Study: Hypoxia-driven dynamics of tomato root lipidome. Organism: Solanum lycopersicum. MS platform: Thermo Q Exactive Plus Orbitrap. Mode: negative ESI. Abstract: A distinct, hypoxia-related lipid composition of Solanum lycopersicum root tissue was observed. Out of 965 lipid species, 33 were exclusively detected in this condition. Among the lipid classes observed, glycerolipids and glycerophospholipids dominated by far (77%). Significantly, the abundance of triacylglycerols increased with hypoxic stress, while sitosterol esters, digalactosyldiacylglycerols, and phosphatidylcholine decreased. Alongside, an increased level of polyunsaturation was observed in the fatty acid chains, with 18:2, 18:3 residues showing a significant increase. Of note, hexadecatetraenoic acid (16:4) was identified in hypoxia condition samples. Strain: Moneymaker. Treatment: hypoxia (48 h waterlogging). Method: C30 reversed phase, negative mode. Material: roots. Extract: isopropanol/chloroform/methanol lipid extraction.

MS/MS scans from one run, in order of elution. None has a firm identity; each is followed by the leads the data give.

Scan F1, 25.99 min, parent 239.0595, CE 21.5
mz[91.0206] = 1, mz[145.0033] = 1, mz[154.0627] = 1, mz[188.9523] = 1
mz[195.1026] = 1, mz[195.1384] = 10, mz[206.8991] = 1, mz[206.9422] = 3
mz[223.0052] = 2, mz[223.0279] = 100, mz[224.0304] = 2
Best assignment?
Ranked ion formulas (unconfirmed): C8H15O6S- (41% of fragment height); C11H12ClN2O2- (41% of fragment height). If right, neutral C8H16O6S, [M-H]-.

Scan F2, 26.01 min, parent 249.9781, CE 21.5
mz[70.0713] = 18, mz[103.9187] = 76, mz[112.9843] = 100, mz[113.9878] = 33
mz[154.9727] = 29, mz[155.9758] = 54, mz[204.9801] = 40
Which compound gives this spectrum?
Reads as inorganic or metal-containing ion. Estimated probability 0.80. The spectrum may be mixed.

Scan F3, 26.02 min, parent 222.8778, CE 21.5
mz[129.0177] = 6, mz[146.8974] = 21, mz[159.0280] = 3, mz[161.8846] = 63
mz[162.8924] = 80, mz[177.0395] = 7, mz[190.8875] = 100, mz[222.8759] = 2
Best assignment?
Reads as inorganic or metal-containing ion. Estimated probability 0.80.

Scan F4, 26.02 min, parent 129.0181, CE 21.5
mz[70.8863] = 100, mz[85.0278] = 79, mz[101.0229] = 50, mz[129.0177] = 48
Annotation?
Reads as inorganic or metal-containing ion. This scan alone may not settle the call. Estimated probability 0.78. The spectrum may be mixed.

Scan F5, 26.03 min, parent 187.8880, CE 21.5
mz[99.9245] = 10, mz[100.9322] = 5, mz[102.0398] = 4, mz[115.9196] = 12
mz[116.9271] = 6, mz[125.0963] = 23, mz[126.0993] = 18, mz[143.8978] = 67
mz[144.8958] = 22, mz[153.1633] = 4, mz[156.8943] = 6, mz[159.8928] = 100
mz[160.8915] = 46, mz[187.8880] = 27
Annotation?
Reads as inorganic or metal-containing ion. Estimated probability 0.80.

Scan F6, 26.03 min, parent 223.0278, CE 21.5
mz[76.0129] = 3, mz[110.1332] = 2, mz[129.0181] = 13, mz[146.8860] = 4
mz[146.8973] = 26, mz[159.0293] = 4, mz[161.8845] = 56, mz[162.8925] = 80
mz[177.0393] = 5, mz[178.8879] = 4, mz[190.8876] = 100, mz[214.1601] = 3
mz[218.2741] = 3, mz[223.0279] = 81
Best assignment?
Reads as inorganic or metal-containing ion. Estimated probability 0.80. The spectrum may be mixed.

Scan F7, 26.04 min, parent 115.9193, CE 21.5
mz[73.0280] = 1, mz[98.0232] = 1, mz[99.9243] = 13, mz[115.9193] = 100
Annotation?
Reads as inorganic or metal-containing ion. Estimated probability 0.80.

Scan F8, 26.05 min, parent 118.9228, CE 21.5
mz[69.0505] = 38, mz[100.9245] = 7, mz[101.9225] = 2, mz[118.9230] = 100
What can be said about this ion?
Reads as inorganic or metal-containing ion. This scan alone may not settle the call. Estimated probability 0.78. The spectrum may be mixed.

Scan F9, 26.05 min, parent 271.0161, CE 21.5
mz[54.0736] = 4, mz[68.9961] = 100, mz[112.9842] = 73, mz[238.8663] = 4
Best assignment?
Reads as inorganic or metal-containing ion. This scan alone may not settle the call. Estimated probability 0.78.

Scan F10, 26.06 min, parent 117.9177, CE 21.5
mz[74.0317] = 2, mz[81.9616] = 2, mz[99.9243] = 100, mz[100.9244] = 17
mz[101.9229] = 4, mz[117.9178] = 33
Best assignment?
Reads as inorganic or metal-containing ion. This scan alone may not settle the call. Estimated probability 0.78. The spectrum may be mixed.

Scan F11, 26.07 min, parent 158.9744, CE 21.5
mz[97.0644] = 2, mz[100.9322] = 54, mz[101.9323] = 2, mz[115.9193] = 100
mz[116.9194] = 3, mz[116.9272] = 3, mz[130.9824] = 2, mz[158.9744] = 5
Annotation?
Reads as inorganic or metal-containing ion. Estimated probability 0.80.

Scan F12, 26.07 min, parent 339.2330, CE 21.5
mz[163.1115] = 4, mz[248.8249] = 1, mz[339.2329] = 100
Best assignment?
Likely 2,2`-Methylenebis(6-tert-butyl-p-cresol), Cc1cc(Cc2cc(C)cc(C(C)(C)C)c2O)c(O)c(C(C)(C)C)c1 (C23H32O2, [M-H]-).

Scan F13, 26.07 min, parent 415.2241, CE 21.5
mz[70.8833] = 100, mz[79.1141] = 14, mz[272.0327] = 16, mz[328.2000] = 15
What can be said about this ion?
Best ion formula, uncertain: C23H31N2O5-. Some main peaks are unassigned, so the spectrum may be mixed.

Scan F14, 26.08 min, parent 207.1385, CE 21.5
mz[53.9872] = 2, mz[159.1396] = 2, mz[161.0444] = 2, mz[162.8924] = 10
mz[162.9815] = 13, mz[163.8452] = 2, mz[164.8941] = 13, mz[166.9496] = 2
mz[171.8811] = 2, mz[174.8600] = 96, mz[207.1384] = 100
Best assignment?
Ion formula C13H19O2-; adduct and structure open. May be an in-source fragment. The spectrum may be mixed.

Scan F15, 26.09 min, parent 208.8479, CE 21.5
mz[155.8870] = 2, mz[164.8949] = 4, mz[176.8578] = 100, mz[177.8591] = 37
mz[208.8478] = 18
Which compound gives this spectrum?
Reads as inorganic or metal-containing ion. Estimated probability 0.80.

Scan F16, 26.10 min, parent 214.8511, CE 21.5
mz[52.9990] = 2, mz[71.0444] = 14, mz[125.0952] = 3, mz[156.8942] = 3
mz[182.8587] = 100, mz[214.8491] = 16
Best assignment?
Reads as inorganic or metal-containing ion. Estimated probability 0.65. The spectrum may be mixed.

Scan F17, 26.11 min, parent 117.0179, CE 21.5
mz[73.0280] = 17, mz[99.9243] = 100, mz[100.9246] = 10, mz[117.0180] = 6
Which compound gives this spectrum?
Reads as inorganic or metal-containing ion. Estimated probability 0.80. The spectrum may be mixed.

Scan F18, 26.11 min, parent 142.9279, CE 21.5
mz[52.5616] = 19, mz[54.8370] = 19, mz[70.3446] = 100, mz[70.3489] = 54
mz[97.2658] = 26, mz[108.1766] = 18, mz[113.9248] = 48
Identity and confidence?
Reads as inorganic or metal-containing ion. This scan alone may not settle the call. Estimated probability 0.78. The spectrum may be mixed.

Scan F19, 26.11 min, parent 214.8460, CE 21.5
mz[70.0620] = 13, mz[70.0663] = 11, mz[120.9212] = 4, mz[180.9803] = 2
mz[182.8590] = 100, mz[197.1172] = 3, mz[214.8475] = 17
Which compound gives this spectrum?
Reads as inorganic or metal-containing ion. This scan alone may not settle the call. Estimated probability 0.78. The spectrum may be mixed.
